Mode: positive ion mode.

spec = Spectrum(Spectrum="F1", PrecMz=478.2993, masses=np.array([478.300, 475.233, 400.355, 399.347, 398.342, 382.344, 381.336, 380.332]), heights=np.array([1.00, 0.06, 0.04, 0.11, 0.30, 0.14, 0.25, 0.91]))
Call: Ion formula probably C27H44NO4S+. It comes off at 233 s.
Annotated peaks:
- 380.332: C27H42N+ (loss of H2O4S)
- 382.344: C27H44N+ (loss of O4S)
- 398.342: C27H44NO+ (loss of SO3)
- 478.300: C27H44NO4S+ (precursor)

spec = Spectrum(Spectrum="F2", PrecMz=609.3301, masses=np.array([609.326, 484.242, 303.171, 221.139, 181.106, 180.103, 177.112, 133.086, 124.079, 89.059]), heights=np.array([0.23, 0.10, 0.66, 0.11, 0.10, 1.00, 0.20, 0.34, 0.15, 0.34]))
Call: C33H45N4O7+; most likely C33H44N4O7 as [M+H]+. No structure assigned. It comes off at 234 s.
Annotated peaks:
- 303.171: C17H23N2O3+
- 484.242: C26H34N3O6+
- 609.326: C33H45N4O7+ (precursor)

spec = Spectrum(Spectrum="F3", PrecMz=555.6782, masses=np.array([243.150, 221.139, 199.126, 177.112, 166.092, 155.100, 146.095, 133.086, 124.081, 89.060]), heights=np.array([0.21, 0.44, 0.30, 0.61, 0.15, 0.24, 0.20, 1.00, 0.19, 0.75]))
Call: Small ions: 146.095 C10H12N+, 89.060 C4H9O2+. Possible markers: 89.060 (polyethylene glycol unit). It comes off at 230 s.

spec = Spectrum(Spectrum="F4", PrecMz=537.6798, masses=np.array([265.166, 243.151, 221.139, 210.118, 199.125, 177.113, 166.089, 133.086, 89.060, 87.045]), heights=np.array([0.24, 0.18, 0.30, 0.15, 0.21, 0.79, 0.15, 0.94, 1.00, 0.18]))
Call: Small ions: 89.060 C4H9O2+, 87.045 C4H7O2+. Possible markers: 89.060 (polyethylene glycol unit). It comes off at 227 s.

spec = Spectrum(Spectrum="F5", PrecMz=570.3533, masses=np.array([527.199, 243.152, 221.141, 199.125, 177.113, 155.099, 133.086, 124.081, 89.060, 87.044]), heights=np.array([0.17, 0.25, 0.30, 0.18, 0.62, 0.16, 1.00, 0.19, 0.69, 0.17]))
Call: Small ions: 89.060 C4H9O2+, 87.044 C4H7O2+. Possible markers: 89.060 (polyethylene glycol unit). It comes off at 231 s.

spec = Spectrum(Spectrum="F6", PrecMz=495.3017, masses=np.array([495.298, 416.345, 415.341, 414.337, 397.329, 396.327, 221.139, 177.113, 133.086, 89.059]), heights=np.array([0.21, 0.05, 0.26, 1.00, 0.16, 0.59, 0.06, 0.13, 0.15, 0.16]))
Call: Small ions: 89.059 C4H9O2+. Possible markers: 89.059 (polyethylene glycol unit). It comes off at 224 s.

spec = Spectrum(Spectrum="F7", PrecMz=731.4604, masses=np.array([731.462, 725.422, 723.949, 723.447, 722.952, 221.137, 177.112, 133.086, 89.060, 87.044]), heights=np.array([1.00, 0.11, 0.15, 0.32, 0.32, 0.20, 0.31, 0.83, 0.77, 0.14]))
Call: Small ions: 89.060 C4H9O2+, 87.044 C4H7O2+. Possible markers: 89.060 (polyethylene glycol unit). It comes off at 223 s.

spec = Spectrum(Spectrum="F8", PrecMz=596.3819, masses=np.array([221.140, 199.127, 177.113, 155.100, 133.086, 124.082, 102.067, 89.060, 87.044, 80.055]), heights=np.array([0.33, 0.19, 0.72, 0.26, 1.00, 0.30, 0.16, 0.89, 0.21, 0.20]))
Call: Ion formula probably C32H54NO9+. This ion alone may not settle the call. It comes off at 233 s.
Annotated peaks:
- 87.044: C4H7O2+

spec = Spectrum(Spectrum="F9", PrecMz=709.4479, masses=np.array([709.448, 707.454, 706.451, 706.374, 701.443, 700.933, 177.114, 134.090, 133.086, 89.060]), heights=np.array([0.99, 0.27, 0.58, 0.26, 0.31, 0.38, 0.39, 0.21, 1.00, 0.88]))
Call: Ion formula probably C34H65N2O13+. This ion alone may not settle the call. It comes off at 223 s.

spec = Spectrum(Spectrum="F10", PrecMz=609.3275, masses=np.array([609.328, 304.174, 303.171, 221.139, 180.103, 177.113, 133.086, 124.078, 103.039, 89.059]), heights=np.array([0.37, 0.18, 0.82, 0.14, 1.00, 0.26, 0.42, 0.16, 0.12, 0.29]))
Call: C33H45N4O7+; most likely C33H44N4O7 as [M+H]+. No structure assigned. It comes off at 236 s.
Annotated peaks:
- 103.039: C4H7O3+
- 303.171: C17H23N2O3+
- 609.328: C33H45N4O7+ (precursor)

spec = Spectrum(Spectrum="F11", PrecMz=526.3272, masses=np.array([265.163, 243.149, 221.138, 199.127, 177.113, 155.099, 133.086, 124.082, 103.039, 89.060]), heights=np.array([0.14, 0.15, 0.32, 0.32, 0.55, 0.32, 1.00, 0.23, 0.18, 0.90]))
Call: Small ions: 103.039 C4H7O3+, 89.060 C4H9O2+. Possible markers: 89.060 (polyethylene glycol unit). It comes off at 228 s.

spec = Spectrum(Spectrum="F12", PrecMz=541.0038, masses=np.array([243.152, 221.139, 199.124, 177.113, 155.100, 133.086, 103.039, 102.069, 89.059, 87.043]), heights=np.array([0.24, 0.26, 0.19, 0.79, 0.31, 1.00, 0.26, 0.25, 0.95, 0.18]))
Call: Small ions: 103.039 C4H7O3+, 89.059 C4H9O2+. Possible markers: 89.059 (polyethylene glycol unit). It comes off at 230 s.

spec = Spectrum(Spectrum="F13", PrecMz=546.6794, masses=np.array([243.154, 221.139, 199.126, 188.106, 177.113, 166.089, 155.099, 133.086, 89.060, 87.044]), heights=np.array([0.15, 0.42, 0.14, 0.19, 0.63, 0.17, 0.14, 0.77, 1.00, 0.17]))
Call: Small ions: 89.060 C4H9O2+, 87.044 C4H7O2+. Possible markers: 89.060 (polyethylene glycol unit). It comes off at 229 s.

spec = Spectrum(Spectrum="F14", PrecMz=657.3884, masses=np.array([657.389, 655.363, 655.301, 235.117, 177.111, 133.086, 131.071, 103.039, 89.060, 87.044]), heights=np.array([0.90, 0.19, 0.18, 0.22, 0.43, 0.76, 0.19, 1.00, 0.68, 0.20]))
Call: Small ions: 131.071 C6H11O3+, 103.039 C4H7O3+, 89.060 C4H9O2+, 87.044 C4H7O2+. Possible markers: 89.060 (polyethylene glycol unit). It comes off at 220 s.

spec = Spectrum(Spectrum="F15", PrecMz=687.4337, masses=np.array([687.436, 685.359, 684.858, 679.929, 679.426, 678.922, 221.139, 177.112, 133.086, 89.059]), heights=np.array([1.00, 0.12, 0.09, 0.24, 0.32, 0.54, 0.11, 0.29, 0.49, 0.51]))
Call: Small ions: 89.059 C4H9O2+. Possible markers: 89.059 (polyethylene glycol unit). It comes off at 221 s.

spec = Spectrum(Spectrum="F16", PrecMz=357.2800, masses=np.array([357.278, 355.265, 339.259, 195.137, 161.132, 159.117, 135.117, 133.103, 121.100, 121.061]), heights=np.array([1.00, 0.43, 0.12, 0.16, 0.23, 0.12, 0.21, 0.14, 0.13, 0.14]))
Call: Composition C24H37O2+; not identified further. It comes off at 237 s.

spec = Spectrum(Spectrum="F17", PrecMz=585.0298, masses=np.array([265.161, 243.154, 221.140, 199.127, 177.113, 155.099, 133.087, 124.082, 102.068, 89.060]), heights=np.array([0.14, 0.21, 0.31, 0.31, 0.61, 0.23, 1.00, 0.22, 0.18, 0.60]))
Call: Small ions: 89.060 C4H9O2+. Possible markers: 89.060 (polyethylene glycol unit). It comes off at 233 s.

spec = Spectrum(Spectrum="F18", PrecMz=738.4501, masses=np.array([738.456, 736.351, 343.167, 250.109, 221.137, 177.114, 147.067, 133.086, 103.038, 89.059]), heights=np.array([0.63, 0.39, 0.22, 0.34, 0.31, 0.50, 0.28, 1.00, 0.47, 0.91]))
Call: Small ions: 89.059 C4H9O2+. Possible markers: 89.059 (polyethylene glycol unit). It comes off at 226 s.

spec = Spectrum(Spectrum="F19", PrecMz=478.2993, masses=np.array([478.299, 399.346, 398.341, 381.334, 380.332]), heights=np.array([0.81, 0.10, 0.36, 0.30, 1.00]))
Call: Ion formula probably C27H44NO4S+. It comes off at 235 s.
Annotated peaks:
- 380.332: C27H42N+ (loss of H2O4S)
- 398.341: C27H44NO+ (loss of SO3)
- 478.299: C27H44NO4S+ (precursor)

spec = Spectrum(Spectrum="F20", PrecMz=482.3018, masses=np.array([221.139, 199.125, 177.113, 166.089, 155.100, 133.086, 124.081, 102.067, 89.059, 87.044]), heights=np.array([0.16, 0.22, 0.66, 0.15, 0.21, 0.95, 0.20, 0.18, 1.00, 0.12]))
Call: Small ions: 89.059 C4H9O2+, 87.044 C4H7O2+. Possible markers: 89.059 (polyethylene glycol unit). It comes off at 224 s.

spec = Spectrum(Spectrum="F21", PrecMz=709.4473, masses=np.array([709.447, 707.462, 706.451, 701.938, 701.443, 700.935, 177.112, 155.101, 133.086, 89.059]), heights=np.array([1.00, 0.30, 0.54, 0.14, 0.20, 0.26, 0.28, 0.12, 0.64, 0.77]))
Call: Ion formula probably C34H65N2O13+. This ion alone may not settle the call. It comes off at 222 s.
Annotated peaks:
- 89.059: C4H9O2+
- 177.112: C8H17O4+
- 709.447: C34H65N2O13+ (precursor)

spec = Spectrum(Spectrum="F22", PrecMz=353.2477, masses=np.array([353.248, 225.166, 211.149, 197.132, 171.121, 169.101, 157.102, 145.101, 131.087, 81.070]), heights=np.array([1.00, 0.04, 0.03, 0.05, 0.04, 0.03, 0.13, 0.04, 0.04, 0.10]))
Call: Ion formula probably C24H33O2+. A better scan would help confirm this. It comes off at 229 s.

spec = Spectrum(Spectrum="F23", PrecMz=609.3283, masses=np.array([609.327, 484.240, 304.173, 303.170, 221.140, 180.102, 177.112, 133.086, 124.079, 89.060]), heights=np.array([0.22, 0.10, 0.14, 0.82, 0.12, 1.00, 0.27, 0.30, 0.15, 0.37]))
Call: C33H45N4O7+; most likely C33H44N4O7 as [M+H]+. No structure assigned. It comes off at 235 s.
Annotated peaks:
- 180.102: C10H14NO2+
- 303.170: C17H23N2O3+
- 484.240: C26H34N3O6+
- 609.327: C33H45N4O7+ (precursor)

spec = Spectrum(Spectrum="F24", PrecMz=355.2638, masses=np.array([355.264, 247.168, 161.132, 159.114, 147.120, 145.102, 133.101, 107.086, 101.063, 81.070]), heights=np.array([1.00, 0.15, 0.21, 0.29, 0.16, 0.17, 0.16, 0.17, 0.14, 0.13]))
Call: Composition C24H35O2+; not identified further. It comes off at 237 s.

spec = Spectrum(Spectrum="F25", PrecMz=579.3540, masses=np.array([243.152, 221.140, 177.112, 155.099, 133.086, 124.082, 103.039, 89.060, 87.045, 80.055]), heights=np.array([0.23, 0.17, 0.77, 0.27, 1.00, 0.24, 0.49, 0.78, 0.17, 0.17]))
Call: Ion formula probably C32H51O9+. A better scan would help confirm this. It comes off at 233 s.
Annotated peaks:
- 87.045: C4H7O2+
- 103.039: C4H7O3+

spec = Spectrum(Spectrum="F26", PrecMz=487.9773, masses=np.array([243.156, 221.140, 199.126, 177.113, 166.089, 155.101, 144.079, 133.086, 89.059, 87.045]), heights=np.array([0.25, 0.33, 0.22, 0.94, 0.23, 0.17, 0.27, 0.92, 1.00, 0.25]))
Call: Small ions: 89.059 C4H9O2+, 87.045 C4H7O2+. Possible markers: 89.059 (polyethylene glycol unit). It comes off at 223 s.

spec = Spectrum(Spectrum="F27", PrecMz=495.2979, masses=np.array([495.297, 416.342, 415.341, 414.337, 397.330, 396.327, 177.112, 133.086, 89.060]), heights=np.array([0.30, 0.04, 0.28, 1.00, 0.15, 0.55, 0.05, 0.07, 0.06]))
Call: Small ions: 89.060 C4H9O2+. It comes off at 223 s.

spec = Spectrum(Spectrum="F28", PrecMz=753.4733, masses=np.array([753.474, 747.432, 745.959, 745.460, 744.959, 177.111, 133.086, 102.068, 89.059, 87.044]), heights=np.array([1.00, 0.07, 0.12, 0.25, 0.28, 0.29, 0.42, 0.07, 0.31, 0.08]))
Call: Small ions: 89.059 C4H9O2+, 87.044 C4H7O2+. Possible markers: 89.059 (polyethylene glycol unit). It comes off at 224 s.

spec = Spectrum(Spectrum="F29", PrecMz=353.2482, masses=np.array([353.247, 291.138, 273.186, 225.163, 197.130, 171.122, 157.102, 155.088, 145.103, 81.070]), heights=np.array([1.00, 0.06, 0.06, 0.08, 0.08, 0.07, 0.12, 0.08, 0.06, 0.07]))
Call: Ion formula probably C24H33O2+. It comes off at 226 s.

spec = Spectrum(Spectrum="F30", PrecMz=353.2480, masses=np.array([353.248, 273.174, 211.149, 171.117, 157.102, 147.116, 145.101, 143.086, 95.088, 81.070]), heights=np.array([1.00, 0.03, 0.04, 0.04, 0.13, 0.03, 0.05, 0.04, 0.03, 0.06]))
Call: Ion formula probably C24H33O2+. It comes off at 229 s.

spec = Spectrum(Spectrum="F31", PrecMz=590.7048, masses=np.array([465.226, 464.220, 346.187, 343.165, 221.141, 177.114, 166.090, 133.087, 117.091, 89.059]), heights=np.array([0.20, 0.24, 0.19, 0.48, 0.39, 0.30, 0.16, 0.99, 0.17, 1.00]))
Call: Small ions: 117.091 C6H13O2+, 89.059 C4H9O2+. Possible markers: 89.059 (polyethylene glycol unit). It comes off at 232 s.

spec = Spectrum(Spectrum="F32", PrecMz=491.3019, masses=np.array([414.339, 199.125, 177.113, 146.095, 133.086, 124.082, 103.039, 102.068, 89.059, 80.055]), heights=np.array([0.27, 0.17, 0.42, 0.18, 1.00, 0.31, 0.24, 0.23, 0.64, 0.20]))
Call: Ion formula probably C28H43O7+. A better scan would help confirm this. It comes off at 226 s.
Annotated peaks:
- 103.039: C4H7O3+

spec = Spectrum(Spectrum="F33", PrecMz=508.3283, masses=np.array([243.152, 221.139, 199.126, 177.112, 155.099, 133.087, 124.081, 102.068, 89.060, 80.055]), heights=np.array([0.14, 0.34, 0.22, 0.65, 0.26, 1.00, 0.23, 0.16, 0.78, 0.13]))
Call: Ion formula probably C28H46NO7+. A better scan would help confirm this. It comes off at 225 s.

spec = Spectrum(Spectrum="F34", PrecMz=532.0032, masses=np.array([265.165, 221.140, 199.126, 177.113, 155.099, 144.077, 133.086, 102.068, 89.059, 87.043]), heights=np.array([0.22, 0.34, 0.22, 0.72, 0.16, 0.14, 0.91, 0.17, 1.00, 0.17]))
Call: Small ions: 89.059 C4H9O2+, 87.043 C4H7O2+. Possible markers: 89.059 (polyethylene glycol unit). It comes off at 227 s.

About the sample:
Organism: Homo sapiens
Instrument: maXis
Preparation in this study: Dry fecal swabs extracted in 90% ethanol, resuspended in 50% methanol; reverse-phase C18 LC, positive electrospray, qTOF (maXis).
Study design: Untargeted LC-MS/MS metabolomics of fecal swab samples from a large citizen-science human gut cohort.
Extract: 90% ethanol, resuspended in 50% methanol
Clinical group: unhealthy (not otherwise specified)
Material: feces
Dataset: AmericanGut3K dataset
Tags: Fecal
